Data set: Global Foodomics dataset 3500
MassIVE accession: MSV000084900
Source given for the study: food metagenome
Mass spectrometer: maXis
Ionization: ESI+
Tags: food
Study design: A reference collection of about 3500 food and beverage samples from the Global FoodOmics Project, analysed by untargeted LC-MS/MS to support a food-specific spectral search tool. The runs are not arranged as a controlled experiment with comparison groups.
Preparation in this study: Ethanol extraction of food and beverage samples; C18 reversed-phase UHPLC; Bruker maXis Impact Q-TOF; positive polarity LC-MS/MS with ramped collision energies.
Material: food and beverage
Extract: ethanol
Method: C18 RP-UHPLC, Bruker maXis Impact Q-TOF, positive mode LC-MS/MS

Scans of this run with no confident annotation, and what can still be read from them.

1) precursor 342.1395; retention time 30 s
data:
  - [69.0320, 52, "C4H5O+"]
  - [71.0109, 99]
  - [75.0439, 48, "C3H7O2+"]
  - [81.0321, 81, "C5H5O+"]
  - [85.0266, 146, "C4H5O2+"]
  - [89.0218, 305, "C3H5O3+"]
  - [97.0274, 370, "C5H5O2+"]
  - [99.0045, 106]
  - [99.0404, 84]
  - [109.0266, 292, "C6H5O2+"]
  - [117.0530, 934, "C5H9O3+"]
  - [118.0551, 52]
  - [127.0378, 999, "C6H7O3+"]
  - [128.0413, 52]
  - [145.0485, 590, "C6H9O4+"]
  - [163.0588, 172, "C6H11O5+"]
  - [215.0543, 66]
  - [237.0226, 43]
  - [271.0805, 85]
  - [289.0887, 46, "C12H17O8+ (loss of 2 H2O + NH3)"]
  - [307.0993, 59, "C12H19O9+ (loss of H2O + NH3)"]
Interpretation: Tentative composition C12H24NO10+.

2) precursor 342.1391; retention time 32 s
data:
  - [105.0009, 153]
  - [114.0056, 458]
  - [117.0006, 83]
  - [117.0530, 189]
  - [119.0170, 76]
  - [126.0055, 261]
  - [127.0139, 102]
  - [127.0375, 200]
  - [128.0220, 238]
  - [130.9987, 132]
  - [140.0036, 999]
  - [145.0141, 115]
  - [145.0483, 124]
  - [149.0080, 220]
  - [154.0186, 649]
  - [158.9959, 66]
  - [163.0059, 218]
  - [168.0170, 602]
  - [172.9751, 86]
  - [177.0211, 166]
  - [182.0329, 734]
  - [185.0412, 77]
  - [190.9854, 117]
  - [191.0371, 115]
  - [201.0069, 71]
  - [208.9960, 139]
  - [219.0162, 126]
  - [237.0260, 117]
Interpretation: Tentative composition C12H24NO10+. A better scan would help confirm this. Some main peaks are unassigned, so the spectrum may be mixed.

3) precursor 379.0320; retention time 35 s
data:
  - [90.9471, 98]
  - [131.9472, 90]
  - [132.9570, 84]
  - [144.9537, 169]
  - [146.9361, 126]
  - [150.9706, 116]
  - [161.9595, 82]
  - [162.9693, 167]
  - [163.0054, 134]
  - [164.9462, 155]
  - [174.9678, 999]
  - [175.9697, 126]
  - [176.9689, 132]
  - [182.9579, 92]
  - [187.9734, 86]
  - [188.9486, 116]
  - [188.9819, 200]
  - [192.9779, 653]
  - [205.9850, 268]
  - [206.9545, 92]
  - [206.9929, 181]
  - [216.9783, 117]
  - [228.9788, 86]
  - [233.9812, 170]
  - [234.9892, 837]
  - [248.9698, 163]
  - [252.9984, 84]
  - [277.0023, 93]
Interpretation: Reads as inorganic or metal-containing ion.

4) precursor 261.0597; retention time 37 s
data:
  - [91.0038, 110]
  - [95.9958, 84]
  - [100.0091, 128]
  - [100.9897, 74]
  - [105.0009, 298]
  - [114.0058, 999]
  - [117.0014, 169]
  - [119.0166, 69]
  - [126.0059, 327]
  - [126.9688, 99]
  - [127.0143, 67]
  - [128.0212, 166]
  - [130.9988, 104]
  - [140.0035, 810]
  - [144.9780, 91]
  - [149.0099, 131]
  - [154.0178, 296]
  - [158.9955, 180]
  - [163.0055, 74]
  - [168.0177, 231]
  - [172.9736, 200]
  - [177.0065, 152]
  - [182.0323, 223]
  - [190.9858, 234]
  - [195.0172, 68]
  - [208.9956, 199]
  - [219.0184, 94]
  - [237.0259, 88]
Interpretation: Tentative composition C10H13O8+. Another ion of the same compound would help confirm this. Some main peaks are unassigned, so the spectrum may be mixed.

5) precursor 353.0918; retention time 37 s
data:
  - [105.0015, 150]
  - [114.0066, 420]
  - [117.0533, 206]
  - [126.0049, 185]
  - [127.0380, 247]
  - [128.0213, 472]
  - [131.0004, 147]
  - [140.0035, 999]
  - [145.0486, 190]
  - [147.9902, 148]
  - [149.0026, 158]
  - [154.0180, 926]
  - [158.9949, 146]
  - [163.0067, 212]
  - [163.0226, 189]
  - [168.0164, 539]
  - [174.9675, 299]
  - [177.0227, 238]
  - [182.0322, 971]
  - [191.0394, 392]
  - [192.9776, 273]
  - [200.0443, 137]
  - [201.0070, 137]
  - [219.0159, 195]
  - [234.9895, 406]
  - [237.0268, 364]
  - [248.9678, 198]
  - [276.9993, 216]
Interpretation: By mass alone: 127.0380 C6H7O3+, 117.0533 C5H9O3+.

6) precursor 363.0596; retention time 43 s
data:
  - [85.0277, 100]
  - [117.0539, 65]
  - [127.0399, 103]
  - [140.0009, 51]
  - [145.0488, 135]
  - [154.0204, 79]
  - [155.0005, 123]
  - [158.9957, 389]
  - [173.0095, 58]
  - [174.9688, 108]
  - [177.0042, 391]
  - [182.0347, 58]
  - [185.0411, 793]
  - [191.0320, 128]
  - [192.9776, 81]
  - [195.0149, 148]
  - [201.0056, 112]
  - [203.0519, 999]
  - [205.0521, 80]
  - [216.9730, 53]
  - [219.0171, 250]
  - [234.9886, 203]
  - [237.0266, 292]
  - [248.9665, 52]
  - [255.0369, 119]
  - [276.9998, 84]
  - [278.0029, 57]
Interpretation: Reads as metal adduct ion. A better scan would help confirm this.

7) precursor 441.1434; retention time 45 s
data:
  - [85.0265, 55]
  - [108.0425, 185, "C6H6NO+"]
  - [124.0855, 185, "C6H10N3+"]
  - [127.0388, 80]
  - [143.0302, 93]
  - [145.0488, 91]
  - [153.0401, 50]
  - [156.0097, 120, "C6H6NO2S+"]
  - [168.0156, 64]
  - [177.0254, 42]
  - [182.0332, 113]
  - [186.0310, 106]
  - [191.0386, 112, "C4H7N4O5+"]
  - [200.0435, 51, "C10H6N3O2+"]
  - [204.0428, 230]
  - [219.0161, 55]
  - [231.0824, 145, "C14H15OS+"]
  - [234.9872, 47]
  - [272.0663, 56, "C10H14N3O4S+"]
  - [276.9969, 66]
  - [277.1247, 999, "C12H21O7+"]
  - [278.1278, 119]
  - [279.0376, 45]
  - [286.0892, 74, "C12H16NO7+"]
  - [305.0858, 55, "C13H13N4O5+"]
  - [318.0631, 58]
  - [439.1776, 127]
  - [441.1435, 278, "precursor"]
Interpretation: Tentatively Cc1cc(C)nc(NS(=O)(=O)c2ccc(NC3OC(CO)C(O)C(O)C3O)cc2)n1 (C18H24N4O7S, [M+H]+). A better scan would help confirm this.
Possible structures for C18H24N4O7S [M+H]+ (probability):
- Cc1cc(C)nc(NS(=O)(=O)c2ccc(NC3OC(CO)C(O)C(O)C3O)cc2)n1 51%
- not listed 49%

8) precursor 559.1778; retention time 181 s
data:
  - [291.0834, 999, "C15H15O6+"]
  - [292.0858, 157]
  - [339.1045, 117, "C16H19O8+"]
Interpretation: Tentative composition C26H32NaO12+. Class: Organooxygen compounds.

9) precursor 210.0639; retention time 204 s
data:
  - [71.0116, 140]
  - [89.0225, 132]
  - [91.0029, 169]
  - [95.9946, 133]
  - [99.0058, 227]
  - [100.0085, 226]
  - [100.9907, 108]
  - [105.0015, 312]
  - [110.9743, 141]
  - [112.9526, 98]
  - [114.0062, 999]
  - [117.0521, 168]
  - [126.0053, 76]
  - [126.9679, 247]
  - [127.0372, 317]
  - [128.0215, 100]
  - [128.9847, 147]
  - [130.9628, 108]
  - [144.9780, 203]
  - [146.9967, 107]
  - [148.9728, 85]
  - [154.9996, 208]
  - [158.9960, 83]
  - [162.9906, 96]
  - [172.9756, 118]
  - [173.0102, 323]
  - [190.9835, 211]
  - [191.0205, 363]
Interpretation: Reads as metal adduct ion.

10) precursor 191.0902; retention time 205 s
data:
  - [71.0120, 653, "C3H3O2+"]
  - [89.0217, 278, "C3H5O3+"]
  - [99.0065, 835, "C4H3O3+ (loss of C4H12O2)"]
  - [99.0431, 68, "C5H7O2+ (loss of C3H8O3)"]
  - [117.0534, 313, "C5H9O3+ (loss of C3H6O2)"]
  - [127.0377, 999, "C6H7O3+ (loss of C2H8O2)"]
  - [128.0411, 68]
Interpretation: [M+H]+ of C8H14O5, probably CCOC(=O)CC(O)C(=O)OCC. Class: Hydroxy acids and derivatives.
Possible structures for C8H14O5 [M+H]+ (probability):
- CCOC(=O)CC(O)C(=O)OCC 82%
- not listed 18%

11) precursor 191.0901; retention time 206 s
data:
  - [71.0118, 643, "C3H3O2+"]
  - [89.0224, 339, "C3H5O3+"]
  - [99.0060, 999, "C4H3O3+ (loss of C4H12O2)"]
  - [99.0425, 43, "C5H7O2+ (loss of C3H8O3)"]
  - [117.0536, 341, "C5H9O3+ (loss of C3H6O2)"]
  - [127.0375, 932, "C6H7O3+ (loss of C2H8O2)"]
  - [128.0414, 50]
Interpretation: [M+H]+ of C8H14O5, probably CCOC(=O)CC(O)C(=O)OCC. Class: Hydroxy acids and derivatives.
Possible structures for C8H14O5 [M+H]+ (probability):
- CCOC(=O)CC(O)C(=O)OCC 82%
- not listed 18%

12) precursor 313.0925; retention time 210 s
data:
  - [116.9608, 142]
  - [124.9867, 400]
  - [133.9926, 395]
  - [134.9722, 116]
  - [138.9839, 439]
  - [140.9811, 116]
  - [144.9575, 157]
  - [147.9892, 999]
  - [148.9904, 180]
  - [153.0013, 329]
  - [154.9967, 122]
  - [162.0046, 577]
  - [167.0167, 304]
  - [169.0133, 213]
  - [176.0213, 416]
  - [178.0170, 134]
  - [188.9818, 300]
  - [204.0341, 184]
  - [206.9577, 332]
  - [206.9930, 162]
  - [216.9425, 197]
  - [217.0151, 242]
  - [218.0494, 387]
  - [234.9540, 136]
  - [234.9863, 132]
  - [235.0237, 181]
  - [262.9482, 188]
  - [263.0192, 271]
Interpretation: Tentative composition C14H17O8+. A better scan would help confirm this. Some main peaks are unassigned, so the spectrum may be mixed.

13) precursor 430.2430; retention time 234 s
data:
  - [81.0697, 46, "C6H9+"]
  - [102.0937, 63]
  - [115.0384, 115, "C5H7O3+"]
  - [123.1149, 198, "C9H15+"]
  - [159.0640, 308, "C7H11O4+"]
  - [160.0670, 75]
  - [176.0908, 63, "C7H14NO4+"]
  - [213.0708, 74]
  - [216.1211, 999, "C10H18NO4+"]
  - [217.1210, 91, "C14H17O2+"]
  - [228.1259, 42]
  - [239.0893, 59, "C12H15O5+"]
  - [242.1316, 44]
  - [243.0851, 70, "C11H15O6+"]
  - [430.2418, 120, "precursor"]
Interpretation: [M+H]+ of C21H35NO8, probably COC(=O)CCC(=O)OCCN1C(C)(C)CC(OC(=O)CCC(=O)OC)CC1(C)C. Class: Carboxylic acids and derivatives.
Possible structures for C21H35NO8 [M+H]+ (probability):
- COC(=O)CCC(=O)OCCN1C(C)(C)CC(OC(=O)CCC(=O)OC)CC1(C)C 77%
- not listed 23%

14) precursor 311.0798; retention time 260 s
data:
  - [92.0479, 93, "C6H6N+"]
  - [108.0429, 311, "C6H6NO+"]
  - [154.0597, 108, "C6H8N3O2+"]
  - [155.0660, 111]
  - [156.0100, 402, "C6H6NO2S+"]
  - [156.0754, 999, "C6H10N3O2+"]
  - [157.0777, 80]
  - [173.0570, 63]
  - [218.0200, 90, "C6H8N3O4S+ (loss of C6H7N)"]
  - [230.0802, 45]
  - [245.1023, 77]
  - [311.0794, 181, "precursor"]
Interpretation: [M+H]+ of C12H14N4O4S, probably Sulfadimethoxine, COc1cc(NS(=O)(=O)c2ccc(N)cc2)nc(OC)n1. Class: Benzene and substituted derivatives.
Possible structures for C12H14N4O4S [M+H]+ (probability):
- Sulfadimethoxine, COc1cc(NS(=O)(=O)c2ccc(N)cc2)nc(OC)n1 79%
- sulphamoprine, COc1cc(OC)nc(NS(=O)(=O)c2ccc(N)cc2)n1 9%
- Sulfadoxine, COc1ncnc(NS(=O)(=O)c2ccc(N)cc2)c1OC 5%
- not listed 7%

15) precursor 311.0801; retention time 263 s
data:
  - [92.0488, 109, "C6H6N+"]
  - [108.0428, 386, "C6H6NO+"]
  - [154.0597, 105, "C6H8N3O2+"]
  - [155.0669, 61]
  - [156.0096, 324, "C6H6NO2S+"]
  - [156.0754, 999, "C6H10N3O2+"]
  - [157.0782, 72]
  - [173.0573, 71]
  - [218.0212, 72, "C6H8N3O4S+ (loss of C6H7N)"]
  - [245.1017, 94, "C12H13N4O2+ (loss of H2O2S)"]
  - [311.0799, 142, "precursor"]
Interpretation: [M+H]+ of C12H14N4O4S, probably Sulfadimethoxine, COc1cc(NS(=O)(=O)c2ccc(N)cc2)nc(OC)n1. Class: Benzene and substituted derivatives.
Possible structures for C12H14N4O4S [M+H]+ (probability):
- Sulfadimethoxine, COc1cc(NS(=O)(=O)c2ccc(N)cc2)nc(OC)n1 79%
- sulphamoprine, COc1cc(OC)nc(NS(=O)(=O)c2ccc(N)cc2)n1 9%
- Sulfadoxine, COc1ncnc(NS(=O)(=O)c2ccc(N)cc2)c1OC 5%
- not listed 7%

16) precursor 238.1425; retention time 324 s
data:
  - [109.0628, 68, "C7H9O+"]
  - [136.1106, 289, "C9H14N+"]
  - [137.1123, 50]
  - [148.0746, 145, "C9H10NO+ (loss of C4H10O2)"]
  - [149.0868, 52]
  - [150.1271, 55, "C10H16N+ (loss of C3H4O3)"]
  - [162.0911, 52]
  - [178.1216, 999, "C11H16NO+ (loss of C2H4O2)"]
  - [179.1239, 109]
  - [238.1444, 99]
Interpretation: Ion C13H20NO3+, likely [M+H]+ of C13H19NO3; structure open.

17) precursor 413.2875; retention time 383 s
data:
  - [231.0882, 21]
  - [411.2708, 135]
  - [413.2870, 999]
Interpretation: Tentative composition C23H41O6+. Another ion of the same compound would help confirm this.

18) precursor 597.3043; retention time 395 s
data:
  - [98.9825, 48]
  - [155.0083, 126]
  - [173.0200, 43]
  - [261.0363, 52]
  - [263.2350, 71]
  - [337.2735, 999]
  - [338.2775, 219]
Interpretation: Composition C27H50O12P+; not identified further.

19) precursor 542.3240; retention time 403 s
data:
  - [133.0980, 47]
  - [146.9799, 999, "C2H5NaO4P+"]
  - [240.0990, 43, "C15H14NO2+"]
  - [279.0375, 72]
  - [337.2721, 668, "C21H37O3+"]
  - [338.2757, 214]
  - [359.2574, 88]
  - [483.2456, 671, "C23H41NaO7P+ (loss of C3H9N)"]
  - [484.2517, 199]
  - [542.3178, 280, "precursor"]
Interpretation: Ion C26H50NNaO7P+, likely [M+Na]+ of C26H50NO7P; structure open. Class: Glycerophospholipids.
